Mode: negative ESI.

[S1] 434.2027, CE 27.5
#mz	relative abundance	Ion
59.0138	1.00	C2H3O2-
60.0171	0.09
61.0180	0.06
61.9883	0.73
71.0138	0.26	C3H3O2-
72.9927	0.05	C2HO3-
73.0294	0.08	C3H5O2-
85.0294	0.11	C4H5O2-
87.0090	0.04
89.0247	0.19	C3H5O3-
101.0243	0.18	C4H5O3-
113.0244	0.12	C5H5O3-
116.9287	0.07
119.0353	0.10	C4H7O4-
124.8774	0.03
155.1078	0.08	C9H15O2-
155.1976	0.03
229.0873	0.05	C14H13O3-
255.1609	0.04
273.1714	0.04	C14H25O5- loss of C5H7NO5
305.1784	0.07
402.8883	0.03
Result: Best ion formula, uncertain: C19H32NO10-.

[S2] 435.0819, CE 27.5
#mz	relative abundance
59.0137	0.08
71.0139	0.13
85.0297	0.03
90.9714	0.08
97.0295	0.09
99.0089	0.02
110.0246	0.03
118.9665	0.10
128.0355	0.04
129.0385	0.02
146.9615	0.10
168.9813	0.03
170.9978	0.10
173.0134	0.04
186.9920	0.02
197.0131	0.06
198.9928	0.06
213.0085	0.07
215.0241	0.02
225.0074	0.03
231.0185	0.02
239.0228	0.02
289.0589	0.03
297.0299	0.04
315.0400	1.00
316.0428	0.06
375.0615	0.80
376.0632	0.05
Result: Neutral losses: C2H4O2 to 375.0615. Low-mass fragments fit 97.0295 C5H5O2-, 71.0139 C3H3O2-, 59.0137 C2H3O2-.

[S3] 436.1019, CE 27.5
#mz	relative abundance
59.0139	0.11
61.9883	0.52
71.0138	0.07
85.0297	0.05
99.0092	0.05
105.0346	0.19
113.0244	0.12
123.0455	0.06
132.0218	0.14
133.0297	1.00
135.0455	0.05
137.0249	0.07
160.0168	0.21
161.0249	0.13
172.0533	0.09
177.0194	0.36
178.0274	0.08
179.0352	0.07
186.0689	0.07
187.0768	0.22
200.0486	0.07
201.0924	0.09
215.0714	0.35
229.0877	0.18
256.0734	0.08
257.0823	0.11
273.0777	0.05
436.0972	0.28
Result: Low-mass fragments fit 123.0455 C7H7O2-, 113.0244 C5H5O3-, 99.0092 C4H3O3-, 85.0297 C4H5O2-, 71.0138 C3H3O2-, 59.0139 C2H3O2-.

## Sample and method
Study organism: Lygodium japonicum
Instrument: Q Exactive
Dataset: Reference metabolome of Lygodium japonicum, several tissues, redundant spectra removed
